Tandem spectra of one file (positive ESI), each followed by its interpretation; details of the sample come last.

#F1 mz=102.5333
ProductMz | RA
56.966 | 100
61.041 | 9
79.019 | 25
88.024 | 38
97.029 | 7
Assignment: No annotation. RT = 8.4 min

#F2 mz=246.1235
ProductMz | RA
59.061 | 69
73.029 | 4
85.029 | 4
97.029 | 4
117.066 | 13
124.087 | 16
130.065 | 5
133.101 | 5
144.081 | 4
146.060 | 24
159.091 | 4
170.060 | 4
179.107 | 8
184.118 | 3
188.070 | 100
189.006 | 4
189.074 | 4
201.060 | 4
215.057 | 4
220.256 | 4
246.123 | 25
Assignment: Tentative composition C13H16N3O2+. This ion alone may not settle the call. Estimated probability 0.62. RT = 8.3 min

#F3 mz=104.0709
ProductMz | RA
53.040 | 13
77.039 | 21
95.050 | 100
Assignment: Tentative composition C4H10NO2+. The call may need more than this one scan. Much of the strong signal is not assigned to this ion. RT = 7.9 min

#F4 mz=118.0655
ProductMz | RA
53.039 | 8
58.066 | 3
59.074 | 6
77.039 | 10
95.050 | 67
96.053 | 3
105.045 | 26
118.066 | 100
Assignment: Tentative composition C8H8N+. RT = 7.9 min

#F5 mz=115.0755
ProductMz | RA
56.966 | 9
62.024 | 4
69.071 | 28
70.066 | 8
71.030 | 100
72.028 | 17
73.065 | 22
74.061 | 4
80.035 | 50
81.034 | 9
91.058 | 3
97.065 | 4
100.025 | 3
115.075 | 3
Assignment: Losses from the precursor: C2H2O to 73.065, CH2O2 to 69.071. C6H11O2+; most likely C6H10O2 as [M+H]+. No structure assigned. Much of the strong signal is not assigned to this ion. RT = 8.3 min

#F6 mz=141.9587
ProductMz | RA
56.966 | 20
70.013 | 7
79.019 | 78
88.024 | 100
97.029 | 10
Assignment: Not annotated. RT = 8.5 min

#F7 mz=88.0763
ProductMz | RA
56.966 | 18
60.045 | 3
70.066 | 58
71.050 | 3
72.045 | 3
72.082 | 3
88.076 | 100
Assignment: Losses from the precursor: H2O to 70.066. C4H10NO+; most likely C4H9NO as [M+H]+. No structure assigned. Estimated probability 0.87. RT = 8.2 min.
Possible structures for C4H9NO [M+H]+ (probability): N-ethylacetamide, CCNC(C)=O: 43%; 3-methylazetidin-2-ol, CC1CNC1O: 6%; 1-methylazetidin-2-ol, CN1CCC1O: 6%; 2-methylazetidin-2-ol, CC1(O)CCN1: 4%; not listed: 41%

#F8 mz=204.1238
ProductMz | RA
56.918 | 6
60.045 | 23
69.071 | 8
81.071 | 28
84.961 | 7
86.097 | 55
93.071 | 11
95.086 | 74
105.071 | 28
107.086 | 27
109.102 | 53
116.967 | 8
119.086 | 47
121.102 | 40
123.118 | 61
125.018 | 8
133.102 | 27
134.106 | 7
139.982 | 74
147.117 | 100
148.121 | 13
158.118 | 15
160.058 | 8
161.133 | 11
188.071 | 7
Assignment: Losses from the precursor: CH2O2 to 158.118. Tentative composition C9H18NO4+. The call may need more than this one scan. RT = 8.4 min

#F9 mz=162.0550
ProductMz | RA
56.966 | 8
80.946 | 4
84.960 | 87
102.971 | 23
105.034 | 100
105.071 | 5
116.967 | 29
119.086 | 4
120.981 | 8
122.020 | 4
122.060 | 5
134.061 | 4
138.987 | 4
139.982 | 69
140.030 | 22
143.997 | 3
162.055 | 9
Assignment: Tentative composition C9H8NO2+. Much of the strong signal is not assigned to this ion. RT = 8.0 min

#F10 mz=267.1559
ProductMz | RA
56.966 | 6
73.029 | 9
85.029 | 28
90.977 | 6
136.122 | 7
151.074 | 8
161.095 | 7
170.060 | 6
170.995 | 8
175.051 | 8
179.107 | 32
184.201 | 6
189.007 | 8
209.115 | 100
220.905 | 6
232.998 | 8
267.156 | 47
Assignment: Fragments with one fitting formula: 85.029 C4H5O2+, 73.029 C3H5O2+. RT = 8.3 min

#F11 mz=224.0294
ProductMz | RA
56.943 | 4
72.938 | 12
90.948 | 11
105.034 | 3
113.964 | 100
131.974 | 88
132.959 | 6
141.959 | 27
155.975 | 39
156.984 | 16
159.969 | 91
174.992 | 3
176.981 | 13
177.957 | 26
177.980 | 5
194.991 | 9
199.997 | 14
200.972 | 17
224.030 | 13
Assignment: Likely inorganic or metal-containing ion. Estimated probability 0.80. RT = 8.0 min

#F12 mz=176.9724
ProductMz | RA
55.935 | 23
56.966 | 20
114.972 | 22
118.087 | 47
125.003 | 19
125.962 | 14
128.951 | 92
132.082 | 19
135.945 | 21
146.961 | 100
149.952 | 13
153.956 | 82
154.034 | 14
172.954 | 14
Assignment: Likely inorganic or metal-containing ion. Estimated probability 0.80. RT = 8.4 min

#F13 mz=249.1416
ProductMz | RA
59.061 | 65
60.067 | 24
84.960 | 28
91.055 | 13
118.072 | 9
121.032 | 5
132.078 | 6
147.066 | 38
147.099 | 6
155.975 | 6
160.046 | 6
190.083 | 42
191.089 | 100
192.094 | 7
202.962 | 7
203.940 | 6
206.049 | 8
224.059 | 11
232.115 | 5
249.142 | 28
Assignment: Fragments with one fitting formula: 91.055 C7H7+, 59.061 C2H7N2+. RT = 8.3 min

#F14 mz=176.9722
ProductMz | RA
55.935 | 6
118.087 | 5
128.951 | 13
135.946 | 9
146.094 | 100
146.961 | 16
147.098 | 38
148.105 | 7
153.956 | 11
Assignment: Losses from the precursor: CH2O to 146.961. RT = 8.1 min

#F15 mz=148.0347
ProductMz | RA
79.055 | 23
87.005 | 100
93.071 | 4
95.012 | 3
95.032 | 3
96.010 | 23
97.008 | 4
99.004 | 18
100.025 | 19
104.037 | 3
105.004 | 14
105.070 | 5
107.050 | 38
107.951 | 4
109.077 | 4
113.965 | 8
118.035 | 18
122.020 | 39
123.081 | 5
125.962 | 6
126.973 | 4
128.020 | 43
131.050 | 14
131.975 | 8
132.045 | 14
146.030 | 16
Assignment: No annotation. RT = 8.4 min

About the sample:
Species: Equus caballus
Study design: Plasma from Arabian horses with equine metabolic syndrome (obesity, hyperinsulinemia) and matched controls was profiled by untargeted LC-MS to find metabolic markers. Groups are control, EMS and EMS treated.
Material: blood plasma
Health: equine metabolic syndrome
Method: dd-MS2 acquisition
Study: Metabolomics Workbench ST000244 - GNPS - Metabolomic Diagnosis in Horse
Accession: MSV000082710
